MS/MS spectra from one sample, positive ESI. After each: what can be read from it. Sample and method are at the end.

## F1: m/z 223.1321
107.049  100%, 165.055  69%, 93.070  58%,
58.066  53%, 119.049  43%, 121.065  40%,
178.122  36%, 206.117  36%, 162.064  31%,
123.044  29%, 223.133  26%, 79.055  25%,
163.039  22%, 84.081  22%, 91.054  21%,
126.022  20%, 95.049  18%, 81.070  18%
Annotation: Small ions: 93.070 C7H9+, 91.054 C7H7+, 84.081 C5H10N+, 81.070 C6H9+, 79.055 C6H7+, 58.066 C3H8N+. Possible markers: 91.054 (benzyl or tropylium), 84.081 (lysine or pipecolate immonium). No formula scored well. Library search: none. RT = 2.2 min

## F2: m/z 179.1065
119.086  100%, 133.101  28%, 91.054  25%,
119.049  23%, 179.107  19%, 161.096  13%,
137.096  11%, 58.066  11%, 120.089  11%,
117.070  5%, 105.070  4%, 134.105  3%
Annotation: Likely formula C11H14O2 ([M+H]+, ion C11H15O2+). RT = 2.2 min.
Annotated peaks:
  91.054 C7H7+ (C4H8O2 lost)
  105.070 C8H9+ (C3H6O2 lost)
  117.070 C9H9+ (C2H6O2 lost)
  119.049 C8H7O+ (C3H8O lost)
  119.086 C9H11+ (C2H4O2 lost)
  133.101 C10H13+ (CH2O2 lost)
  137.096 C9H13O+ (C2H2O lost)
  161.096 C11H13O+ (H2O lost)
  179.107 C11H15O2+ (precursor)

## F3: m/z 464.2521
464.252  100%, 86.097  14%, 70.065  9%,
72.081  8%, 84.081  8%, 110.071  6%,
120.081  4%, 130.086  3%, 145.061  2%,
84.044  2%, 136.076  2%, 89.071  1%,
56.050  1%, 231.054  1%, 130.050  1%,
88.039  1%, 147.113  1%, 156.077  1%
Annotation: Likely formula C22H33N5O6 ([M+H]+, ion C22H34N5O6+). A better scan would help confirm this. RT = 2.2 min.
Annotated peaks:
  56.050 C3H6N+
  70.065 C4H8N+
  72.081 C4H10N+
  84.044 C4H6NO+
  84.081 C5H10N+
  86.097 C5H12N+
  88.039 C3H6NO2+
  89.071 C3H9N2O+
  110.071 C5H8N3+
  120.081 C8H10N+
  130.050 C5H8NO3+
  130.086 C6H12NO2+
  136.076 C8H10NO+
  145.061 C5H9N2O3+
  147.113 C6H15N2O2+
  156.077 C6H10N3O2+
  464.252 C22H34N5O6+ (precursor)
Chance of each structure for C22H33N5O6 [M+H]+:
  CCC(C)C(NC(=O)C(C)NC(=O)CNC(=O)C(N)Cc1ccccc1)C(=O)NCC(=O)O (in silico), p=12%
  something else, p=88%

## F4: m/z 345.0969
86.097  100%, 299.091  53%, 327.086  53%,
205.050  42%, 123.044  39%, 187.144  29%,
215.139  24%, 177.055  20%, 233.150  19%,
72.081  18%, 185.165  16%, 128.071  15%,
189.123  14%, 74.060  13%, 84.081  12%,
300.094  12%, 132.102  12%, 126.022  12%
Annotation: Mass differences fit H2O to 327.086, CH2O2 to 299.091. Small ions: 86.097 C5H12N+, 84.081 C5H10N+, 74.060 C3H8NO+, 72.081 C4H10N+. Possible markers: 86.097 (leucine or isoleucine immonium). Formula candidates: C16H19ClN2NaO3+, score 0.13. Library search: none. RT = 2.2 min

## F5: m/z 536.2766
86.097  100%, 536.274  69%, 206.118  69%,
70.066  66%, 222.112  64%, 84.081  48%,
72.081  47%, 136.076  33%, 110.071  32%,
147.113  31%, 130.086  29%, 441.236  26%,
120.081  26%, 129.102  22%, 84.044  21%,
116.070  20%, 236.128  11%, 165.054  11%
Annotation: Small ions: 120.081 C8H10N+, 116.070 C5H10NO2+, 86.097 C5H12N+, 84.081 C5H10N+, 84.044 C4H6NO+, 72.081 C4H10N+, 70.066 C4H8N+. Possible markers: 120.081 (phenylalanine immonium), 86.097 (leucine or isoleucine immonium), 84.081 (lysine or pipecolate immonium). No formula scored well. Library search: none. RT = 2.3 min

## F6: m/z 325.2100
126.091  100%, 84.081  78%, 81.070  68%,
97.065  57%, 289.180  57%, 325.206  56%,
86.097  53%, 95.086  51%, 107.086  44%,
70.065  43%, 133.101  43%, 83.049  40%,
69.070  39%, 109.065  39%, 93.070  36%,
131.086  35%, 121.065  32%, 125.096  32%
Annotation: Small ions: 133.101 C10H13+, 131.086 C10H11+, 107.086 C8H11+, 95.086 C7H11+, 93.070 C7H9+, 86.097 C5H12N+, 84.081 C5H10N+, 81.070 C6H9+, 70.065 C4H8N+, 69.070 C5H9+. Possible markers: 86.097 (leucine or isoleucine immonium), 84.081 (lysine or pipecolate immonium), 70.065 (proline immonium). Formula candidates: C17H29N2O4+, score 0.11. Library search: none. RT = 2.4 min

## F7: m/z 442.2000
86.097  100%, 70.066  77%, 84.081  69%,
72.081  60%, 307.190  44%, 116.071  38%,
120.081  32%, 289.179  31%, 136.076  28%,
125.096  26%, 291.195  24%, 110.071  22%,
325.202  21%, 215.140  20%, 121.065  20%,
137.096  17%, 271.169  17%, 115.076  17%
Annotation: Small ions: 120.081 C8H10N+, 116.071 C5H10NO2+, 86.097 C5H12N+, 84.081 C5H10N+, 72.081 C4H10N+, 70.066 C4H8N+. Possible markers: 120.081 (phenylalanine immonium), 86.097 (leucine or isoleucine immonium), 84.081 (lysine or pipecolate immonium). Formula candidates: C20H32N3O6S+, score 0.13. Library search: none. RT = 2.4 min

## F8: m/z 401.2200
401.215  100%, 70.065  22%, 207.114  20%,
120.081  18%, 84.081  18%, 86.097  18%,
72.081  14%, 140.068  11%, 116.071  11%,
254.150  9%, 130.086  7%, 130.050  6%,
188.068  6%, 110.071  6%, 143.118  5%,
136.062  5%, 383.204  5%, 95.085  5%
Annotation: Small ions: 130.050 C5H8NO3+, 120.081 C8H10N+, 116.071 C5H10NO2+, 95.085 C7H11+, 86.097 C5H12N+, 84.081 C5H10N+, 72.081 C4H10N+, 70.065 C4H8N+. Possible markers: 120.081 (phenylalanine immonium), 86.097 (leucine or isoleucine immonium), 84.081 (lysine or pipecolate immonium). No formula scored well. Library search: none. RT = 2.6 min

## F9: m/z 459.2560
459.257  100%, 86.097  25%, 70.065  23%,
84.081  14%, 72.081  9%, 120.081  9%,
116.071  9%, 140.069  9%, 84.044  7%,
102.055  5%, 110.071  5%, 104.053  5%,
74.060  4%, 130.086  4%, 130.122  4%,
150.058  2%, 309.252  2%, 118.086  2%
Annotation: Small ions: 120.081 C8H10N+, 118.086 C5H12NO2+, 116.071 C5H10NO2+, 102.055 C4H8NO2+, 86.097 C5H12N+, 84.081 C5H10N+, 84.044 C4H6NO+, 74.060 C3H8NO+, 72.081 C4H10N+, 70.065 C4H8N+. Possible markers: 120.081 (phenylalanine immonium), 86.097 (leucine or isoleucine immonium), 84.081 (lysine or pipecolate immonium). No formula scored well. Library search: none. RT = 2.6 min

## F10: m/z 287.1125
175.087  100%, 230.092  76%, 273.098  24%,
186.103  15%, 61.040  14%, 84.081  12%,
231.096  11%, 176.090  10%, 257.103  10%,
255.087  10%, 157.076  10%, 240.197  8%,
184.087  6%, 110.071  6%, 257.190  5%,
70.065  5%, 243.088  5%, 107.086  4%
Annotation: Best ion formula, uncertain: C14H15N4O3+. RT = 2.7 min.
Annotated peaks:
  70.065 C4H8N+
  84.081 C5H10N+
  107.086 C8H11+
  110.071 C5H8N3+
  157.076 C10H9N2+
  175.087 C10H11N2O+
  184.087 C11H10N3+
  186.103 C11H12N3+
  230.092 C12H12N3O2+ (C2H3NO lost)
  243.088 C12H11N4O2+ (C2H4O lost)
  255.087 C13H11N4O2+ (CH4O lost)
  257.103 C13H13N4O2+ (CH2O lost)
  273.098 C13H13N4O3+ (CH2 lost)

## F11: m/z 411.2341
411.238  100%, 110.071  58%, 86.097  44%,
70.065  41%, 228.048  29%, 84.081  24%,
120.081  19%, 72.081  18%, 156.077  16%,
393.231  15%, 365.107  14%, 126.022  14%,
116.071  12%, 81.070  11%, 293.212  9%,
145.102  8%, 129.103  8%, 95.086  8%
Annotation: Small ions: 145.102 C11H13+, 120.081 C8H10N+, 116.071 C5H10NO2+, 95.086 C7H11+, 86.097 C5H12N+, 84.081 C5H10N+, 81.070 C6H9+, 72.081 C4H10N+, 70.065 C4H8N+. Possible markers: 120.081 (phenylalanine immonium), 86.097 (leucine or isoleucine immonium), 84.081 (lysine or pipecolate immonium). No formula scored well. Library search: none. RT = 2.8 min

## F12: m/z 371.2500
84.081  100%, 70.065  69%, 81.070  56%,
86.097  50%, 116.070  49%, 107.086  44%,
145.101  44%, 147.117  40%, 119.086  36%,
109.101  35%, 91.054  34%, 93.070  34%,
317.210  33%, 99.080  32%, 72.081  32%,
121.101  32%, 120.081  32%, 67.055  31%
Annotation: Small ions: 147.117 C11H15+, 145.101 C11H13+, 120.081 C8H10N+, 119.086 C9H11+, 116.070 C5H10NO2+, 109.101 C8H13+, 107.086 C8H11+, 93.070 C7H9+, 91.054 C7H7+, 86.097 C5H12N+, 84.081 C5H10N+, 81.070 C6H9+, 72.081 C4H10N+, 70.065 C4H8N+, 67.055 C5H7+. Possible markers: 120.081 (phenylalanine immonium), 91.054 (benzyl or tropylium), 86.097 (leucine or isoleucine immonium). No formula scored well. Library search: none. RT = 2.9 min

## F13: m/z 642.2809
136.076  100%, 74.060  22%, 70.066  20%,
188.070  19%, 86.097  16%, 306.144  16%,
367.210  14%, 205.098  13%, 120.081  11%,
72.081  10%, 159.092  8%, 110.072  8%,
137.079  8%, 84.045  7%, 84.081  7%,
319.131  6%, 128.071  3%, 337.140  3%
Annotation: Likely formula C31H39N5O10 ([M+H]+, ion C31H40N5O10+). RT = 2.9 min.
Annotated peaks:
  70.066 C4H8N+
  72.081 C4H10N+
  74.060 C3H8NO+
  84.045 C4H6NO+
  84.081 C5H10N+
  86.097 C5H12N+
  110.072 C5H8N3+
  120.081 C8H10N+
  136.076 C8H10NO+
  159.092 C10H11N2+
  188.070 C11H10NO2+
  205.098 C11H13N2O2+
  306.144 C15H20N3O4+
Chance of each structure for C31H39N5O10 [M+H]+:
  CC(O)C(=O)NC(C(=O)NC(Cc1ccc(O)cc1)C(=O)NC(C(=O)NC(Cc1c[nH]c2ccccc12)C(=O)O)C(C)O)C(C)O (in silico), p=10%
  something else, p=90%

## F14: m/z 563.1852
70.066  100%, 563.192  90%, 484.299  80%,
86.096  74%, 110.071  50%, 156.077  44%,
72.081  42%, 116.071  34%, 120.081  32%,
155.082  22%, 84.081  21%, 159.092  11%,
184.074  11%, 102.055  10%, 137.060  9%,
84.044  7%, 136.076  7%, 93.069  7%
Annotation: Likely formula C27H32N4O7 ([M+K]+, ion C27H32KN4O7+). RT = 2.9 min.
Annotated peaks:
  70.066 C4H8N+
  72.081 C4H10N+
  84.044 C4H6NO+
  84.081 C5H10N+
  86.096 C5H12N+
  93.069 C7H9+
  102.055 C4H8NO2+
  110.071 C5H8N3+
  116.071 C5H10NO2+
  120.081 C8H10N+
  136.076 C8H10NO+
  137.060 C8H9O2+
  155.082 C7H11N2O2+
  156.077 C6H10N3O2+
  159.092 C10H11N2+
  184.074 C7H15KNO2+
  563.192 C27H32KN4O7+ (precursor)

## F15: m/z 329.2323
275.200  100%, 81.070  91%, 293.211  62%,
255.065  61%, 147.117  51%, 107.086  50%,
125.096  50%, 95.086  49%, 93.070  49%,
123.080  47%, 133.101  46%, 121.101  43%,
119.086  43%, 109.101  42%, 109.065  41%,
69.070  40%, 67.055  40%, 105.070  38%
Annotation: Mass differences fit 2 H2O to 293.211, 3 H2O to 275.200. Small ions: 119.086 C9H11+, 109.101 C8H13+, 107.086 C8H11+, 105.070 C8H9+, 95.086 C7H11+, 93.070 C7H9+, 81.070 C6H9+, 69.070 C5H9+, 67.055 C5H7+. No formula scored well. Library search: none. RT = 3.0 min

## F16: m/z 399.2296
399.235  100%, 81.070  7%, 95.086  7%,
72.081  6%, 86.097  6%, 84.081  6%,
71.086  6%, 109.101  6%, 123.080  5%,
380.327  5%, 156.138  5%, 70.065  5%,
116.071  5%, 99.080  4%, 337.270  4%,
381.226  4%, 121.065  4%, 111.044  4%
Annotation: Small ions: 116.071 C5H10NO2+, 109.101 C8H13+, 95.086 C7H11+, 86.097 C5H12N+, 84.081 C5H10N+, 81.070 C6H9+, 72.081 C4H10N+, 71.086 C5H11+, 70.065 C4H8N+. Possible markers: 86.097 (leucine or isoleucine immonium), 84.081 (lysine or pipecolate immonium), 70.065 (proline immonium). No formula scored well. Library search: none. RT = 3.4 min

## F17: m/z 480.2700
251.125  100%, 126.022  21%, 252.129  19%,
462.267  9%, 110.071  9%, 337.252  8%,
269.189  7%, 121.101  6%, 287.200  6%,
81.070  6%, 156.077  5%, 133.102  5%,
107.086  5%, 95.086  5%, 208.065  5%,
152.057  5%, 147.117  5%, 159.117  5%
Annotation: Small ions: 133.102 C10H13+, 107.086 C8H11+, 95.086 C7H11+, 81.070 C6H9+. Formula candidates: C24H38N3O7+, score 0.10. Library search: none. RT = 3.4 min

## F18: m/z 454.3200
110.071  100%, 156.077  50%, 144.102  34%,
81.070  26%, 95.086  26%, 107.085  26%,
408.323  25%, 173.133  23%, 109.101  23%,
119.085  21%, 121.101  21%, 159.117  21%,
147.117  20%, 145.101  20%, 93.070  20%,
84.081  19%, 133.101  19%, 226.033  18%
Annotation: Small ions: 173.133 C13H17+, 159.117 C12H15+, 147.117 C11H15+, 145.101 C11H13+, 133.101 C10H13+, 119.085 C9H11+, 109.101 C8H13+, 107.085 C8H11+, 95.086 C7H11+, 93.070 C7H9+, 84.081 C5H10N+, 81.070 C6H9+. Possible markers: 84.081 (lysine or pipecolate immonium). No formula scored well. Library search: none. RT = 3.6 min

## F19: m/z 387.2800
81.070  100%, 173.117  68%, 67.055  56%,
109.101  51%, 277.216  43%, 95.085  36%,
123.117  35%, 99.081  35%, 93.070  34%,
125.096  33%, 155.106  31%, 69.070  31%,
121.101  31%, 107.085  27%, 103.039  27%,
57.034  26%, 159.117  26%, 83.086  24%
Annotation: Small ions: 159.117 C12H15+, 123.117 C9H15+, 109.101 C8H13+, 107.085 C8H11+, 103.039 C4H7O3+, 95.085 C7H11+, 93.070 C7H9+, 83.086 C6H11+, 81.070 C6H9+, 69.070 C5H9+, 67.055 C5H7+, 57.034 C3H5O+. No formula scored well. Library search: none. RT = 3.7 min

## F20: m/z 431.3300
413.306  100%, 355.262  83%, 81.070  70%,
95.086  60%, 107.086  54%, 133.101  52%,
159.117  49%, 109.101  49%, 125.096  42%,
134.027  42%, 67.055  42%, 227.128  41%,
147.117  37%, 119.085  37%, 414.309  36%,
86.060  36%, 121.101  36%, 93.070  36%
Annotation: Small ions: 159.117 C12H15+, 147.117 C11H15+, 133.101 C10H13+, 119.085 C9H11+, 109.101 C8H13+, 107.086 C8H11+, 95.086 C7H11+, 93.070 C7H9+, 86.060 C4H8NO+, 81.070 C6H9+, 67.055 C5H7+. No formula scored well. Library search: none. RT = 3.9 min

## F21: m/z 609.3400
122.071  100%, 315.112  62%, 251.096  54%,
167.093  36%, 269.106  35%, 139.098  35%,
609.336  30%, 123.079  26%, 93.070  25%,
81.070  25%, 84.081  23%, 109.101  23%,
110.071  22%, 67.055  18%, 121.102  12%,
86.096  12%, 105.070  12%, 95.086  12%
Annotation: Small ions: 109.101 C8H13+, 105.070 C8H9+, 95.086 C7H11+, 93.070 C7H9+, 86.096 C5H12N+, 84.081 C5H10N+, 81.070 C6H9+, 67.055 C5H7+. Possible markers: 84.081 (lysine or pipecolate immonium). No formula scored well. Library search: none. RT = 4.0 min

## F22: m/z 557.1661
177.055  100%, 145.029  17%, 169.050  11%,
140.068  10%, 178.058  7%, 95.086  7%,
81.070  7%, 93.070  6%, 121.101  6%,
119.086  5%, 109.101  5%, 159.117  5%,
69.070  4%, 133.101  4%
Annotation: Likely formula C28H30O13 ([M+H-H2O]+, ion C28H29O12+). A better scan would help confirm this. RT = 4.2 min.
Annotated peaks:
  69.070 C5H9+
  81.070 C6H9+
  93.070 C7H9+
  95.086 C7H11+
  109.101 C8H13+
  119.086 C9H11+
  133.101 C10H13+
  145.029 C9H5O2+
  159.117 C12H15+
  169.050 C8H9O4+
  177.055 C10H9O3+

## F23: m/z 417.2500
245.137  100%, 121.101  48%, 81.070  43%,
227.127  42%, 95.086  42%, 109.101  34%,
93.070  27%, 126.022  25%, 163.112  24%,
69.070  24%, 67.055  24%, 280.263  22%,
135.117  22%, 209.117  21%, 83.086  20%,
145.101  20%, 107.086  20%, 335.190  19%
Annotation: Likely formula C21H36O8 ([M+H]+, ion C21H37O8+). RT = 4.2 min.
Annotated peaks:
  67.055 C5H7+
  69.070 C5H9+
  81.070 C6H9+
  83.086 C6H11+
  93.070 C7H9+
  95.086 C7H11+
  107.086 C8H11+
  109.101 C8H13+
  135.117 C10H15+
  145.101 C11H13+
  163.112 C11H15O+
  209.117 C12H17O3+
  227.127 C12H19O4+
  245.137 C12H21O5+
Chance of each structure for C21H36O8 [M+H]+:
  4-O-Methylbotcinolide, CCCCC(O)C=CC(=O)OC1C(C)OC(=O)C(C)C(O)C(C)(OC)C(O)C1C, p=13%
  CCCCC(O)C=CC(=O)OC1C(C)OC(C)(C(O)C(C)C(=O)OC)C(O)C1C, p=7%
  CCCCCC(O)C=CC(=O)OC1C(C)OC(C)(C(O)C(C)C(=O)O)C(O)C1C (in silico), p=4%
  something else, p=76%

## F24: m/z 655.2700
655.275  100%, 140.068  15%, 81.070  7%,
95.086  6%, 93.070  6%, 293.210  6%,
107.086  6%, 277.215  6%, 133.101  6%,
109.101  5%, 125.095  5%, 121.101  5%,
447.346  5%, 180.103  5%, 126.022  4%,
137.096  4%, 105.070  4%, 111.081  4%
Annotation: Small ions: 133.101 C10H13+, 109.101 C8H13+, 107.086 C8H11+, 105.070 C8H9+, 95.086 C7H11+, 93.070 C7H9+, 81.070 C6H9+. No formula scored well. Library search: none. RT = 4.3 min

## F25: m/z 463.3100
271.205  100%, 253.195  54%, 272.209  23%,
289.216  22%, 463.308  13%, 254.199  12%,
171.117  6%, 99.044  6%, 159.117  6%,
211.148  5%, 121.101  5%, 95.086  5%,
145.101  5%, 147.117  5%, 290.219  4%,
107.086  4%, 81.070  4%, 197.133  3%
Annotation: Small ions: 171.117 C13H15+, 159.117 C12H15+. No formula scored well. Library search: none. RT = 4.4 min

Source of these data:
Sample origin: Mus musculus
Instrument: Q Exactive
Preparation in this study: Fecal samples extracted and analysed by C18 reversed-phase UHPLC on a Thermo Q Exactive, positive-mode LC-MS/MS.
Method: C18 RP UHPLC, Q Exactive, positive mode
Strain: C57BL/6N
Material: feces
Latitude and longitude as deposited: 42.06 N, 87.67 W
Time: before sleep disruption
Medium: regular chow diet
Treatment: sleep disruption
Dataset: ONR MouseStudy
Tags: Sleep Disruption
MassIVE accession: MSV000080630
